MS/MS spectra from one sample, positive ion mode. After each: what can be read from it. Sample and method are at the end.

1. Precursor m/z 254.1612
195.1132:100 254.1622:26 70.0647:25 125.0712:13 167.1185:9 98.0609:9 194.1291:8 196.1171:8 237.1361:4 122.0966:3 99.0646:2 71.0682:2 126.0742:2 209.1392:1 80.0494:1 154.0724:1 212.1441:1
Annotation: [M+H]+ of C11H19N5O2; a weak lead is Verpacamide A, NC(N)=NCCCC1NC(=O)C2CCCN2C1=O or something close to it. Class: Carboxylic acids and derivatives. (p = 0.59). RT = 223 s.
Possible structures for C11H19N5O2 [M+H]+ (probability): Verpacamide A, NC(N)=NCCCC1NC(=O)C2CCCN2C1=O, p=59% | something else, p=41%

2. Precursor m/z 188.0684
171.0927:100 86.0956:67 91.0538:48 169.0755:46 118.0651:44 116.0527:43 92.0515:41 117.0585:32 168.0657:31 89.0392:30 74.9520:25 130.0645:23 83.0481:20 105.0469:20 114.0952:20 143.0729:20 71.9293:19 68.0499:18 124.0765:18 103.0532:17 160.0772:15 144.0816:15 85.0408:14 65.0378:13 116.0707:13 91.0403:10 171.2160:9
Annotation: Tentative composition C9H11NNaO2+. A better scan would help confirm this. RT = 224 s

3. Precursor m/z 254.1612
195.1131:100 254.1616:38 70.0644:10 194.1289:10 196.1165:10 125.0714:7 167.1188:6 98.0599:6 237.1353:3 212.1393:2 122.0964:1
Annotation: Main product ions: 195.1131 C10H15N2O2+, 194.1289 C10H16N3O+, 70.0644 C4H8N+. [M+H]+ of C11H19N5O2; a weak lead is Verpacamide A, NC(N)=NCCCC1NC(=O)C2CCCN2C1=O or something close to it. Class: Carboxylic acids and derivatives. (p = 0.60). RT = 228 s.
Possible structures for C11H19N5O2 [M+H]+ (probability): Verpacamide A, NC(N)=NCCCC1NC(=O)C2CCCN2C1=O, p=60% | something else, p=40%

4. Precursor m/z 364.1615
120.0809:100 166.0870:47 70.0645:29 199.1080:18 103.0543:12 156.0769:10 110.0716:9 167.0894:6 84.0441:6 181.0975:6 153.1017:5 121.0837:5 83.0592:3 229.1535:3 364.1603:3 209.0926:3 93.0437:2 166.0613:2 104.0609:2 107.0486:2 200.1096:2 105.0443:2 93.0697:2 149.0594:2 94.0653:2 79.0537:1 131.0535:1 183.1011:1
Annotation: Ion C16H22N5O5+, likely [M+H]+ of C16H21N5O5; structure open. A better scan would help confirm this. (p = 0.72). RT = 226 s.
Possible structures for C16H21N5O5 [M+H]+ (probability): O=C1CCC(C(=O)N2CCCC2C(=O)NC(Cc2cnc[nH]2)C(=O)O)N1 (in silico), p=8% | C=C(NC(C)=O)C(=O)N1CCCC1C(=O)NC(Cc1cnc[nH]1)C(=O)O (in silico), p=5% | something else, p=87%

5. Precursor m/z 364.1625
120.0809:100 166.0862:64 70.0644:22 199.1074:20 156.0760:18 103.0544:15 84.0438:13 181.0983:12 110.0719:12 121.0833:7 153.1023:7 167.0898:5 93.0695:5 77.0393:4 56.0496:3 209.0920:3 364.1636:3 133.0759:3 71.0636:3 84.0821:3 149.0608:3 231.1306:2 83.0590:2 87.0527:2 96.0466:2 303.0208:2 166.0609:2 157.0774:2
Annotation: Tentative composition C16H22N5O5+. A better scan would help confirm this. (p = 0.81). RT = 229 s.
Possible structures for C16H21N5O5 [M+H]+ (probability): O=C1CCC(C(=O)N2CCCC2C(=O)NC(Cc2cnc[nH]2)C(=O)O)N1 (in silico), p=7% | C=C(NC(C)=O)C(=O)N1CCCC1C(=O)NC(Cc1cnc[nH]1)C(=O)O (in silico), p=5% | something else, p=88%

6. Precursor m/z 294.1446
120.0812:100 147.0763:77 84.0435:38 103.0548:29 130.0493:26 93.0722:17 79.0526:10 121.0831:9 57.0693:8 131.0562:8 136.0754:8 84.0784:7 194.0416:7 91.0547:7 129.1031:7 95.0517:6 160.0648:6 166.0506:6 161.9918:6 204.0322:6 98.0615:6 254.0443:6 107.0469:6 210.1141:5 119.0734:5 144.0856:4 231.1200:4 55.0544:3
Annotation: Main product ions: 147.0763 C5H11N2O3+, 130.0493 C5H8NO3+, 120.0812 C8H10N+, 103.0548 C8H7+, 84.0435 C4H6NO+, 57.0693 C4H9+. [M+H]+ of C14H19N3O4; probably Phe-Gln, NC(=O)CCC(NC(=O)C(N)Cc1ccccc1)C(=O)O or a near isomer. Class: Carboxylic acids and derivatives. (p = 0.70). RT = 227 s.
Possible structures for C14H19N3O4 [M+H]+ (probability): Phe-Gln, NC(=O)CCC(NC(=O)C(N)Cc1ccccc1)C(=O)O, p=70% | something else, p=30%

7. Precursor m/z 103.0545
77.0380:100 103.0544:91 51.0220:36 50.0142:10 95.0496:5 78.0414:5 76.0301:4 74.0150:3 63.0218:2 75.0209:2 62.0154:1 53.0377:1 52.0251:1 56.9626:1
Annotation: Ion formula C8H7+; adduct and structure open. A better scan would help confirm this. (p = 0.98). RT = 223 s

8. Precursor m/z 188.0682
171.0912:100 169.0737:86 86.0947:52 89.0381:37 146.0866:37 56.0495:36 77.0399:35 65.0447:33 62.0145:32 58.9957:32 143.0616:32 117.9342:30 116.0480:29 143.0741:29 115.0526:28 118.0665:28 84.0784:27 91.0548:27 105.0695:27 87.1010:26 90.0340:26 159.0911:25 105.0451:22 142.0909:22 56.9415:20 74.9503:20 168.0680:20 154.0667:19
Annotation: Tentative composition C9H11NNaO2+. A better scan would help confirm this. RT = 225 s

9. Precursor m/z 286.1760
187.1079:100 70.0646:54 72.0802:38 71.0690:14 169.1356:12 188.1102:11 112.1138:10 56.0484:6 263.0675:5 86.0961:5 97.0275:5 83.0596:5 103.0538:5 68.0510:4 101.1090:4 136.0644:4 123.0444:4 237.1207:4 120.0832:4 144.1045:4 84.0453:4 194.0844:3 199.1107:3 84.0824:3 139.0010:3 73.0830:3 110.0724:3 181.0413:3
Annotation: Ion C13H24N3O4+, likely [M+H]+ of C13H23N3O4; structure open. A better scan would help confirm this. (p = 0.90). RT = 226 s.
Possible structures for C13H23N3O4 [M+H]+ (probability): Val-Pro-Ala, CC(NC(=O)C1CCCN1C(=O)C(N)C(C)C)C(=O)O, p=15% | COC(=O)CNC(=O)C1CCCN1C(=O)C(N)C(C)C (in silico), p=5% | something else, p=80%

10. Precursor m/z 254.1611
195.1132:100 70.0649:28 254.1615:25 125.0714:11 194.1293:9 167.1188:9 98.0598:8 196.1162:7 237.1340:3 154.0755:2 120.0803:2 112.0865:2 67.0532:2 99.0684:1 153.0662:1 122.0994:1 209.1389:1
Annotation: Fragment formulas: 195.1132 C10H15N2O2+, 194.1293 C10H16N3O+, 167.1188 C9H15N2O+, 125.0714 C6H9N2O+, 98.0598 C5H8NO+, 70.0649 C4H8N+. [M+H]+ of C11H19N5O2; a weak lead is Verpacamide A, NC(N)=NCCCC1NC(=O)C2CCCN2C1=O or something close to it. Class: Carboxylic acids and derivatives. (p = 0.59). RT = 223 s.
Possible structures for C11H19N5O2 [M+H]+ (probability): Verpacamide A, NC(N)=NCCCC1NC(=O)C2CCCN2C1=O, p=59% | something else, p=41%

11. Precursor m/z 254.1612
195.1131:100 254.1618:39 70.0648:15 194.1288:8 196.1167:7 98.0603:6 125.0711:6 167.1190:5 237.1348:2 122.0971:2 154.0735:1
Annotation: Assigned ions: 195.1131 C10H15N2O2+, 194.1288 C10H16N3O+, 167.1190 C9H15N2O+, 125.0711 C6H9N2O+, 98.0603 C5H8NO+, 70.0648 C4H8N+. [M+H]+ of C11H19N5O2; a weak lead is Verpacamide A, NC(N)=NCCCC1NC(=O)C2CCCN2C1=O or something close to it. Class: Carboxylic acids and derivatives. (p = 0.60). RT = 229 s.
Possible structures for C11H19N5O2 [M+H]+ (probability): Verpacamide A, NC(N)=NCCCC1NC(=O)C2CCCN2C1=O, p=60% | something else, p=40%

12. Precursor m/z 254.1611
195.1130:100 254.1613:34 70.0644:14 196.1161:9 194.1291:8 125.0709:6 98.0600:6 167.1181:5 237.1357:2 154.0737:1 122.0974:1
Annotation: Assigned ions: 195.1130 C10H15N2O2+, 70.0644 C4H8N+. [M+H]+ of C11H19N5O2; a weak lead is Verpacamide A, NC(N)=NCCCC1NC(=O)C2CCCN2C1=O or something close to it. Class: Carboxylic acids and derivatives. (p = 0.60). RT = 229 s.
Possible structures for C11H19N5O2 [M+H]+ (probability): Verpacamide A, NC(N)=NCCCC1NC(=O)C2CCCN2C1=O, p=60% | something else, p=40%

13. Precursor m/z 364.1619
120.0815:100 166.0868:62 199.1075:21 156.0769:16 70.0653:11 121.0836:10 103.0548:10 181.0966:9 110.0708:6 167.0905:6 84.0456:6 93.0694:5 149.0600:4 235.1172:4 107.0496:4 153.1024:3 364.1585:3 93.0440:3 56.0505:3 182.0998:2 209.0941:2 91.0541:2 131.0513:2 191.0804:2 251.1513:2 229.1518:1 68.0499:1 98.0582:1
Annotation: Ion C16H22N5O5+, likely [M+H]+ of C16H21N5O5; structure open. A better scan would help confirm this. (p = 0.71). RT = 228 s.
Possible structures for C16H21N5O5 [M+H]+ (probability): O=C1CCC(C(=O)N2CCCC2C(=O)NC(Cc2cnc[nH]2)C(=O)O)N1 (in silico), p=8% | C=C(NC(C)=O)C(=O)N1CCCC1C(=O)NC(Cc1cnc[nH]1)C(=O)O (in silico), p=5% | something else, p=87%

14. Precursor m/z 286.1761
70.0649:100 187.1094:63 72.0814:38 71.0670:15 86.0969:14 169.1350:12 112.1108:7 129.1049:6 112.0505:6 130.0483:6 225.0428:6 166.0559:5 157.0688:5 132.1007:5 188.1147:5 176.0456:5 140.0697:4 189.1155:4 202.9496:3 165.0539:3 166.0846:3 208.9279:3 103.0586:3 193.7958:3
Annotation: Ion C13H24N3O4+, likely [M+H]+ of C13H23N3O4; structure open. A better scan would help confirm this. (p = 0.78). RT = 227 s.
Possible structures for C13H23N3O4 [M+H]+ (probability): Val-Pro-Ala, CC(NC(=O)C1CCCN1C(=O)C(N)C(C)C)C(=O)O, p=14% | COC(=O)CNC(=O)C1CCCN1C(=O)C(N)C(C)C (in silico), p=4% | CCCC(N)C(=O)N1CCCC1C(=O)NC(C)C(=O)O (in silico), p=3% | something else, p=79%

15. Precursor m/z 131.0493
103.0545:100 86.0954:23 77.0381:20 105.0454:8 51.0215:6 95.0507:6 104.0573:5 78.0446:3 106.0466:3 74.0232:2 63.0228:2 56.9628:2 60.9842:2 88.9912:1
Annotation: Neutral losses: CO to 103.0545. Fragments with one fitting formula: 103.0545 C8H7+, 77.0381 C6H5+. RT = 223 s

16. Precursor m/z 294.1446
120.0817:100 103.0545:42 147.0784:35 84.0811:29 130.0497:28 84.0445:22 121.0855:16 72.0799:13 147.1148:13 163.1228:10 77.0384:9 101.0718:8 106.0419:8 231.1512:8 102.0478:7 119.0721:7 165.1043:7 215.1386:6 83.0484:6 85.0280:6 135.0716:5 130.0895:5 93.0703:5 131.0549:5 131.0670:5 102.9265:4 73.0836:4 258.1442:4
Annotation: Peaks explained: 120.0817 C8H10N+, 103.0545 C8H7+, 84.0811 C5H10N+. [M+H]+ of C14H19N3O4; a weak lead is Phe-Gln, NC(=O)CCC(NC(=O)C(N)Cc1ccccc1)C(=O)O or something close to it. Class: Carboxylic acids and derivatives. (p = 0.69). RT = 227 s.
Possible structures for C14H19N3O4 [M+H]+ (probability): Phe-Gln, NC(=O)CCC(NC(=O)C(N)Cc1ccccc1)C(=O)O, p=69% | something else, p=31%

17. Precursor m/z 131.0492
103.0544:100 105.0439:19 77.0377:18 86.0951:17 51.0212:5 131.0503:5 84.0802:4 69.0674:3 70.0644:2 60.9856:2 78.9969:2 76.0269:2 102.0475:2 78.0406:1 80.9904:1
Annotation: Neutral losses: CO to 103.0544. Fragments with one fitting formula: 103.0544 C8H7+. RT = 224 s

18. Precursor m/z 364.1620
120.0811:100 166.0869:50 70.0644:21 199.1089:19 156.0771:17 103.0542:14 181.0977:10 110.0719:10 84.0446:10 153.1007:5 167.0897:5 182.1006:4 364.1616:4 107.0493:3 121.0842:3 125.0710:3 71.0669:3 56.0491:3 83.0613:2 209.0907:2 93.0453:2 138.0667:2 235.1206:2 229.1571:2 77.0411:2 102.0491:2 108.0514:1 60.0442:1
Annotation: Ion C16H22N5O5+, likely [M+H]+ of C16H21N5O5; structure open. A better scan would help confirm this. (p = 0.70). RT = 229 s.
Possible structures for C16H21N5O5 [M+H]+ (probability): O=C1CCC(C(=O)N2CCCC2C(=O)NC(Cc2cnc[nH]2)C(=O)O)N1 (in silico), p=7% | C=C(NC(C)=O)C(=O)N1CCCC1C(=O)NC(Cc1cnc[nH]1)C(=O)O (in silico), p=5% | something else, p=88%

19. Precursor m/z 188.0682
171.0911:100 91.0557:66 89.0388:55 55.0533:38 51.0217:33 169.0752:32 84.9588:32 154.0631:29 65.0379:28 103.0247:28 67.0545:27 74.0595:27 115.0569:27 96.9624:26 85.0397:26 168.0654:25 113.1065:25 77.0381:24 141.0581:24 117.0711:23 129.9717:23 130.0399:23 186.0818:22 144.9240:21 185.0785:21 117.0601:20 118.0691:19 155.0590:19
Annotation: Tentative composition C9H11NNaO2+. A better scan would help confirm this. RT = 225 s

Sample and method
Organism: Pseudomonas aeruginosa
Mass spectrometer: timsTOF Pro
Sample metadata: extract: methanol; time: grown to OD600 about 2; strain: isolate Psae1837; medium: LB medium; material: bacterial cell pellet; method: reversed-phase C18 LC-MS, ESI positive, timsTOF Pro
Title: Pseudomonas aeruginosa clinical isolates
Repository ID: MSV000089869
